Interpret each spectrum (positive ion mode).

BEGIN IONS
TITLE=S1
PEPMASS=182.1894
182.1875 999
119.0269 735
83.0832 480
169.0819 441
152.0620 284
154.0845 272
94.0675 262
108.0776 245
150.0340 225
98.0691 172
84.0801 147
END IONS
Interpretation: Ion formula probably C12H24N+. Much of the strong signal is not assigned to this ion. Observed at 9.3 min. Energy setting: 15.

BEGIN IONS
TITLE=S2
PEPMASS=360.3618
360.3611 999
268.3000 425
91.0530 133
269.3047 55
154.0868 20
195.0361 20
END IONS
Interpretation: Likely Cetalkonium, CCCCCCCCCCCCCCCC[N+](C)(C)Cc1ccccc1 or a close isomer (C25H46N, [M]+). This scan alone may not settle the call. Observed at 9.3 min. Energy setting: 15.
Ranked candidates for C25H46N [M]+: Cetalkonium, CCCCCCCCCCCCCCCC[N+](C)(C)Cc1ccccc1 0.77 | none of these 0.23
Peak formulas, by exact mass: 91.0530: C7H7+ | 268.3000: C18H38N+ | 360.3611: C25H46N+ (precursor)

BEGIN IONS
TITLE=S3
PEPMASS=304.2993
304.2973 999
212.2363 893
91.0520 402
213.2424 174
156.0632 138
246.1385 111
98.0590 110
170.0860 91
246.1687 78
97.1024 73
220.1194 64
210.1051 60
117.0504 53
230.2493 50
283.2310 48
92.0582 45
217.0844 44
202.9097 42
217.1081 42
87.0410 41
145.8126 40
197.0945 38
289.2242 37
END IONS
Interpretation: [M]+ of C21H38N; a weak lead is Benzododecinium, CCCCCCCCCCCC[N+](C)(C)Cc1ccccc1 or something close to it. Observed at 9.3 min. Energy setting: 15.
Ranked candidates for C21H38N [M]+: Benzododecinium, CCCCCCCCCCCC[N+](C)(C)Cc1ccccc1 0.62 | benzyl-butyl-methyl-nonylazanium, CCCCCCCCC[N+](C)(CCCC)Cc1ccccc1 0.04 | none of these 0.34
Peak formulas, by exact mass: 91.0520: C7H7+ | 97.1024: C7H13+ | 212.2363: C14H30N+ | 304.2973: C21H38N+ (precursor)

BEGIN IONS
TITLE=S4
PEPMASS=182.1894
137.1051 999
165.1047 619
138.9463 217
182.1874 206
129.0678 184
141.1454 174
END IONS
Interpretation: Ion formula probably C12H24N+. This scan alone may not settle the call. Much of the strong signal is not assigned to this ion. Observed at 9.3 min. Energy setting: 15.

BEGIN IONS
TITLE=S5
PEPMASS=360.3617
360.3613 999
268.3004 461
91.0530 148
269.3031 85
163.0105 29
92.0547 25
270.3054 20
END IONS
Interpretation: [M]+ of C25H46N; a weak lead is Cetalkonium, CCCCCCCCCCCCCCCC[N+](C)(C)Cc1ccccc1 or something close to it. This scan alone may not settle the call. Observed at 9.3 min. Energy setting: 15.
Ranked candidates: Cetalkonium, CCCCCCCCCCCCCCCC[N+](C)(C)Cc1ccccc1 as [M]+ 0.58 | N-benzyloctadecan-1-amine, CCCCCCCCCCCCCCCCCCNCc1ccccc1 as [M+H]+ 0.05 | none of these 0.37
Peak formulas, by exact mass: 91.0530: C7H7+ | 268.3004: C18H38N+ | 360.3613: C25H46N+ (precursor)

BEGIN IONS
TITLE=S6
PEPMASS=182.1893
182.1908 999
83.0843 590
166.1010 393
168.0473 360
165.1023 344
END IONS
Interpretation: Ion formula probably C12H24N+. Observed at 9.3 min. Energy setting: 15.

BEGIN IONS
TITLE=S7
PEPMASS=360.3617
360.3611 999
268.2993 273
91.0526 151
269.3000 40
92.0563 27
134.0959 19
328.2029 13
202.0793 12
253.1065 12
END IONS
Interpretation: [M]+ of C25H46N; a weak lead is Cetalkonium, CCCCCCCCCCCCCCCC[N+](C)(C)Cc1ccccc1 or something close to it. This scan alone may not settle the call. Observed at 9.3 min. Energy setting: 15.
Ranked candidates: Cetalkonium, CCCCCCCCCCCCCCCC[N+](C)(C)Cc1ccccc1 as [M]+ 0.58 | N-benzyloctadecan-1-amine, CCCCCCCCCCCCCCCCCCNCc1ccccc1 as [M+H]+ 0.05 | none of these 0.37
Peak formulas, by exact mass: 91.0526: C7H7+ | 134.0959: C9H12N+ | 268.2993: C18H38N+ | 360.3611: C25H46N+ (precursor)

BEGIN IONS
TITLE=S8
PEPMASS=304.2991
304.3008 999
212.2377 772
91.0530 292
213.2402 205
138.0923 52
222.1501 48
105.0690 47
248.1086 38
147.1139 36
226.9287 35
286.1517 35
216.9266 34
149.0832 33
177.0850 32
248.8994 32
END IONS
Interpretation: [M]+ of C21H38N: Benzododecinium, CCCCCCCCCCCC[N+](C)(C)Cc1ccccc1, or an isomer much like it. This scan alone may not settle the call. Observed at 9.3 min. Energy setting: 15.
Ranked candidates for C21H38N [M]+: Benzododecinium, CCCCCCCCCCCC[N+](C)(C)Cc1ccccc1 0.91 | none of these 0.09
Peak formulas, by exact mass: 91.0530: C7H7+ | 105.0690: C8H9+ | 212.2377: C14H30N+ | 304.3008: C21H38N+ (precursor)

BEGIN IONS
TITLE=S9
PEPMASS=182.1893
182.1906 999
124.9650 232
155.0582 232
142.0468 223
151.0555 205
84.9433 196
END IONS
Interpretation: Ion formula probably C12H24N+. This scan alone may not settle the call. Much of the strong signal is not assigned to this ion. Observed at 9.3 min. Energy setting: 15.

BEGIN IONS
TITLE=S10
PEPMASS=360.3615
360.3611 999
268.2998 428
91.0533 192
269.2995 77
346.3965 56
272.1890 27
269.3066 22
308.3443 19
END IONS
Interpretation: [M]+ of C25H46N; a weak lead is Cetalkonium, CCCCCCCCCCCCCCCC[N+](C)(C)Cc1ccccc1 or something close to it. This scan alone may not settle the call. Observed at 9.3 min. Energy setting: 15.
Ranked candidates: Cetalkonium, CCCCCCCCCCCCCCCC[N+](C)(C)Cc1ccccc1 as [M]+ 0.58 | N-benzyloctadecan-1-amine, CCCCCCCCCCCCCCCCCCNCc1ccccc1 as [M+H]+ 0.05 | none of these 0.37
Peak formulas, by exact mass: 91.0533: C7H7+ | 268.2998: C18H38N+ | 360.3611: C25H46N+ (precursor)

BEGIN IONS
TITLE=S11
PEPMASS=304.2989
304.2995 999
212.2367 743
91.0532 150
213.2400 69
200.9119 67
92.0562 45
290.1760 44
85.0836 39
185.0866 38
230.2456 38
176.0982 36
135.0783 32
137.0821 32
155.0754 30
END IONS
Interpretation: [M]+ of C21H38N: Benzododecinium, CCCCCCCCCCCC[N+](C)(C)Cc1ccccc1, or an isomer much like it. Class: Benzene and substituted derivatives. This scan alone may not settle the call. Observed at 9.4 min. Energy setting: 15.
Ranked candidates for C21H38N [M]+: Benzododecinium, CCCCCCCCCCCC[N+](C)(C)Cc1ccccc1 0.91 | none of these 0.09
Peak formulas, by exact mass: 91.0532: C7H7+ | 212.2367: C14H30N+ | 304.2995: C21H38N+ (precursor)

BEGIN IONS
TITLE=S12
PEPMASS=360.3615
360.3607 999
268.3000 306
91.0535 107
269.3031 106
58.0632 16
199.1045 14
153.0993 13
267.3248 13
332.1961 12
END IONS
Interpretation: [M]+ of C25H46N; a weak lead is Cetalkonium, CCCCCCCCCCCCCCCC[N+](C)(C)Cc1ccccc1 or something close to it. This scan alone may not settle the call. Observed at 9.4 min. Energy setting: 15.
Ranked candidates: Cetalkonium, CCCCCCCCCCCCCCCC[N+](C)(C)Cc1ccccc1 as [M]+ 0.58 | N-benzyloctadecan-1-amine, CCCCCCCCCCCCCCCCCCNCc1ccccc1 as [M+H]+ 0.05 | none of these 0.37
Peak formulas, by exact mass: 58.0632: C3H8N+ | 91.0535: C7H7+ | 268.3000: C18H38N+ | 360.3607: C25H46N+ (precursor)

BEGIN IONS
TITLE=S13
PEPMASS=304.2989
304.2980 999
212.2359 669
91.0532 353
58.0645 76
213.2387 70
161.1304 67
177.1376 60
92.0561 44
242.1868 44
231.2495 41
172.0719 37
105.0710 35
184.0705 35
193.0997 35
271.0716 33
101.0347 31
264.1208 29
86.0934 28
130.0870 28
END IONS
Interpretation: [M]+ of C21H38N: Benzododecinium, CCCCCCCCCCCC[N+](C)(C)Cc1ccccc1, or an isomer much like it. Class: Benzene and substituted derivatives. This scan alone may not settle the call. Observed at 9.4 min. Energy setting: 15.
Ranked candidates for C21H38N [M]+: Benzododecinium, CCCCCCCCCCCC[N+](C)(C)Cc1ccccc1 0.91 | none of these 0.09
Peak formulas, by exact mass: 58.0645: C3H8N+ | 91.0532: C7H7+ | 105.0710: C8H9+ | 161.1304: C12H17+ | 212.2359: C14H30N+ | 304.2980: C21H38N+ (precursor)

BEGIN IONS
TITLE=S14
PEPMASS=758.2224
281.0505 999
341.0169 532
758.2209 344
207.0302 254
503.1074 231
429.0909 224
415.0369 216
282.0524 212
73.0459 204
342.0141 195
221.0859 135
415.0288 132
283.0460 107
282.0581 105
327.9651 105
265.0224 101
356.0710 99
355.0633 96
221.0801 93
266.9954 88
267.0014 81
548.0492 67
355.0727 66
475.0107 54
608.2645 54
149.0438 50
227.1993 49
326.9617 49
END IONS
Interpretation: Reads as siloxane background ion. This scan alone may not settle the call. Observed at 9.4 min. Energy setting: 15.

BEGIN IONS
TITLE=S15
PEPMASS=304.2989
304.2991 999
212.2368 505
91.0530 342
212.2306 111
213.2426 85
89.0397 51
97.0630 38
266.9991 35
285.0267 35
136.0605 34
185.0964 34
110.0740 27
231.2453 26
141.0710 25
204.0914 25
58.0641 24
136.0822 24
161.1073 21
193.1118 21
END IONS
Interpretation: [M]+ of C21H38N: Benzododecinium, CCCCCCCCCCCC[N+](C)(C)Cc1ccccc1, or an isomer much like it. This scan alone may not settle the call. Observed at 9.4 min. Energy setting: 15.
Ranked candidates for C21H38N [M]+: Benzododecinium, CCCCCCCCCCCC[N+](C)(C)Cc1ccccc1 0.91 | none of these 0.09
Peak formulas, by exact mass: 58.0641: C3H8N+ | 89.0397: C7H5+ | 91.0530: C7H7+ | 212.2368: C14H30N+ | 304.2991: C21H38N+ (precursor)

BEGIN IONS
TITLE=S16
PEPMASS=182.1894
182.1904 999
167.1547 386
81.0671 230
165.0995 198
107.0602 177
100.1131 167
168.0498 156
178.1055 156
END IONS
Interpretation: Ion formula probably C12H24N+. This scan alone may not settle the call. Observed at 9.4 min. Energy setting: 15.

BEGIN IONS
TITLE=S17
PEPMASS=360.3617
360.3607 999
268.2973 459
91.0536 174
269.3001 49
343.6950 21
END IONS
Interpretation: [M]+ of C25H46N; a weak lead is Cetalkonium, CCCCCCCCCCCCCCCC[N+](C)(C)Cc1ccccc1 or something close to it. This scan alone may not settle the call. Observed at 9.4 min. Energy setting: 15.
Ranked candidates: Cetalkonium, CCCCCCCCCCCCCCCC[N+](C)(C)Cc1ccccc1 as [M]+ 0.58 | N-benzyloctadecan-1-amine, CCCCCCCCCCCCCCCCCCNCc1ccccc1 as [M+H]+ 0.05 | none of these 0.37
Peak formulas, by exact mass: 91.0536: C7H7+ | 268.2973: C18H38N+ | 360.3607: C25H46N+ (precursor)

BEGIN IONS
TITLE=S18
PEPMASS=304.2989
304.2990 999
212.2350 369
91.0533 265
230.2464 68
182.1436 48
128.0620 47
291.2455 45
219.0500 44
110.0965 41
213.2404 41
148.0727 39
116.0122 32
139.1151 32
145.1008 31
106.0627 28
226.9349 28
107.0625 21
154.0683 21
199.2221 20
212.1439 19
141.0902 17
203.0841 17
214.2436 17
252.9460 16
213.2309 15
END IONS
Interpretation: [M]+ of C21H38N; a weak lead is Benzododecinium, CCCCCCCCCCCC[N+](C)(C)Cc1ccccc1 or something close to it. Observed at 9.4 min. Energy setting: 15.
Ranked candidates: Benzododecinium, CCCCCCCCCCCC[N+](C)(C)Cc1ccccc1 as [M]+ 0.62 | benzyl-decyl-diethylazanium, CCCCCCCCCC[N+](CC)(CC)Cc1ccccc1 as [M]+ 0.05 | N-benzyltetradecan-1-amine, CCCCCCCCCCCCCCNCc1ccccc1 as [M+H]+ 0.03 | none of these 0.30
Peak formulas, by exact mass: 91.0533: C7H7+ | 110.0965: C7H12N+ | 145.1008: C11H13+ | 212.2350: C14H30N+ | 304.2990: C21H38N+ (precursor)

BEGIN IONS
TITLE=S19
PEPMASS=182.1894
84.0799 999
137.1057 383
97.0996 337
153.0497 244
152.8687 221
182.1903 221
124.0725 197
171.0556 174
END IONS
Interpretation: Ion formula probably C12H24N+. Observed at 9.4 min. Energy setting: 15.
Ranked candidates for C12H23N [M+H]+: 13-azabicyclo[7.3.1]tridecane, C1CCCC2CCCC(CCC1)N2 0.10 | N-butyl-2-ethylhex-2-en-1-imine, CCCC=C(C=NCCCC)CC 0.05 | none of these 0.85
Peak formulas, by exact mass: 84.0799: C5H10N+ | 97.0996: C7H13+ | 182.1903: C12H24N+ (precursor)

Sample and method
Mass spectrometer: Waters SYNAPT G2-S
